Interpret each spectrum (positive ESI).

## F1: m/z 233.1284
216.1019 ... 100 C13H14NO2+
132.0827 ... 43
174.0914 ... 29 C11H12NO+
146.0608 ... 29 C9H8NO+
144.0795 ... 22 C10H10N+
130.0657 ... 20 C9H8N+
142.0644 ... 15 C10H8N+
170.1020 ... 14
159.0943 ... 14
170.0615 ... 14
Best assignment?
Tentatively Tryptophan ethyl ester, CCOC(=O)C(N)Cc1c[nH]c2ccccc12 or a related isomer (C13H16N2O2, [M+H]+). A better scan would help confirm this. Estimated probability 0.52. RT 260 s.
Possible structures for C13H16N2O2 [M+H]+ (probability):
  0.19 Tryptophan ethyl ester, CCOC(=O)C(N)Cc1c[nH]c2ccccc12
  0.81 other

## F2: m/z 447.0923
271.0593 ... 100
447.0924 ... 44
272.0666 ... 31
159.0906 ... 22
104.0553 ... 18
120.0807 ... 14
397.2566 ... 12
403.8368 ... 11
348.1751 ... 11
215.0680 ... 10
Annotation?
Precursor loses C6H8O6 to 271.0593. RT 271 s.

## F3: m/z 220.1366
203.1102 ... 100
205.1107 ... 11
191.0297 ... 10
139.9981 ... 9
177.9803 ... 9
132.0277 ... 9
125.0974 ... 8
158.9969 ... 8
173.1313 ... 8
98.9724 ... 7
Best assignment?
Precursor loses NH3 to 203.1102. Tentative formulas, best first: C10H22NO2S+ (20% of fragment height). RT 283 s.

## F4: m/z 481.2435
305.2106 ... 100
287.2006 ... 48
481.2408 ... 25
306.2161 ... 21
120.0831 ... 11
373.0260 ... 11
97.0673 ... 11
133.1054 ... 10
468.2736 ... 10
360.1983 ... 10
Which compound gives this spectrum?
Precursor loses C6H8O6 to 305.2106. RT 289 s.

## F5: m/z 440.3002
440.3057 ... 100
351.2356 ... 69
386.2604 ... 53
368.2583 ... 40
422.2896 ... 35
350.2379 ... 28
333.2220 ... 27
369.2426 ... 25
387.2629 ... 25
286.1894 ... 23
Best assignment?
Precursor loses H2O to 422.2896. RT 291 s.

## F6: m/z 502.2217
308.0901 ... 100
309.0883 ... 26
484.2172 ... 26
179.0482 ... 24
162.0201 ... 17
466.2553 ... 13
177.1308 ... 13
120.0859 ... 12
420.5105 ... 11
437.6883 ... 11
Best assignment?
Unassigned. RT 298 s.

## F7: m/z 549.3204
496.2701 ... 100 C26H42NO6S+
514.2866 ... 57
126.0223 ... 44 C2H8NO3S+
497.2780 ... 42 C26H43NO6S+•
335.2397 ... 25 C21H35OS+
536.2637 ... 22
353.2526 ... 21
478.2670 ... 21
371.2684 ... 20 C23H35N2O2+
526.9859 ... 20
Identity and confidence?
Ion formula probably C26H49N2O8S+. Class: Steroids and steroid derivatives. Estimated probability 0.62. RT 309 s.
Possible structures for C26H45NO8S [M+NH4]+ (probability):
  0.21 CC(CCC(=O)NCCS(=O)(=O)O)C1CCC2(O)C3C(O)CC4CC(O)CC(O)C4(C)C3CCC12C
  0.06 CC(CCC(=O)NCCS(=O)(=O)O)C1CCC2C3C(O)CC4C(O)C(O)CCC4(C)C3CC(O)C12C
  0.06 CC(CC(O)C(=O)NCCS(=O)(=O)O)C1CCC2C3C(O)CC4CC(O)CCC4(C)C3CC(O)C12C
  0.67 other

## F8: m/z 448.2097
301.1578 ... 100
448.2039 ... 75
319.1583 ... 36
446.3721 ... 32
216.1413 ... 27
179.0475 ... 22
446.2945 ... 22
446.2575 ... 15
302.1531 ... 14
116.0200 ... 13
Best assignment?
Precursor loses C6H10O4 to 302.1531. RT 313 s.

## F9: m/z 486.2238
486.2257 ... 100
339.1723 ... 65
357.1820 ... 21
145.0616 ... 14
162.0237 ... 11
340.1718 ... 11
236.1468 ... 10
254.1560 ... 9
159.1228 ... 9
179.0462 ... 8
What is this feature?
Precursor loses C5H7NO3 to 357.1820. RT 340 s.

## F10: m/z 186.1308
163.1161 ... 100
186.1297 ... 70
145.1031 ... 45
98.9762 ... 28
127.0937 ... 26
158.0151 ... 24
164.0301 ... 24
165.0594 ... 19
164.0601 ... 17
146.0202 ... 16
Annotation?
Unassigned. RT 347 s.

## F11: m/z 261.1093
261.1098 ... 100 C13H18NaO4+ (precursor)
197.1179 ... 83 C11H17O3+
225.1516 ... 42
127.1105 ... 32 C8H15O+
243.1586 ... 32
179.1067 ... 24 C11H15O2+
137.0964 ... 19 C9H13O+
109.1025 ... 12
155.1057 ... 11 C9H15O2+
123.1201 ... 8
What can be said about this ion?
Ion formula probably C13H18NaO4+. Estimated probability 0.59. RT 361 s.

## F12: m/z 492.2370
492.2380 ... 100 C21H38N3O8S+ (precursor)
363.1952 ... 52 C16H31N2O5S+
417.2084 ... 14 C18H31N3O8+•
260.1686 ... 13 C13H26NO2S+
148.0405 ... 12
364.1965 ... 9
234.0437 ... 8 C8H12NO5S+
216.0346 ... 7 C11H8N2OS+•
346.1710 ... 6
130.0325 ... 5 C5H8NOS+
Which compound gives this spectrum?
Likely formula C21H37N3O8S ([M+H]+, ion C21H38N3O8S+). Class: Carboxylic acids and derivatives. A better scan would help confirm this. Estimated probability 0.88. RT 365 s.

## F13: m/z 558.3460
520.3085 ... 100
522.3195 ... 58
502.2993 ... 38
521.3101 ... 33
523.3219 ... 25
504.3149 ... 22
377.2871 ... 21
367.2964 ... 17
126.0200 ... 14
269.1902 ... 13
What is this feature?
Likely formula C29H51NO7S ([M+H]+, ion C29H52NO7S+). RT 374 s.

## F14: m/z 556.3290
520.3114 ... 100 C29H46NO5S+
522.3214 ... 71
521.3147 ... 41
502.2967 ... 35 C29H44NO4S+
523.3259 ... 30
126.0231 ... 18
253.1971 ... 14 C16H29S+
538.3139 ... 14
147.1193 ... 14 C8H19S+
367.2964 ... 14
Identity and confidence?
Ion formula probably C29H50NO7S+. Estimated probability 0.75. RT 374 s.

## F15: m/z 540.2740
233.1916 ... 100
308.0914 ... 82 C10H18N3O6S+
234.1961 ... 35
498.5016 ... 19
507.4977 ... 16
510.0044 ... 13
162.0196 ... 13
423.2891 ... 12 C23H41N3O2S+•
179.0457 ... 11 C8H7N2O3+
540.2706 ... 11 C26H42N3O7S+ (precursor)
What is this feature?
Likely formula C26H41N3O7S ([M+H]+, ion C26H42N3O7S+). Class: Carboxylic acids and derivatives. A better scan would help confirm this. Estimated probability 0.89. RT 378 s.

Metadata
Organism or sample type: Mus musculus
Instrument: maXis
Study: CalTech murine model autism study
Repository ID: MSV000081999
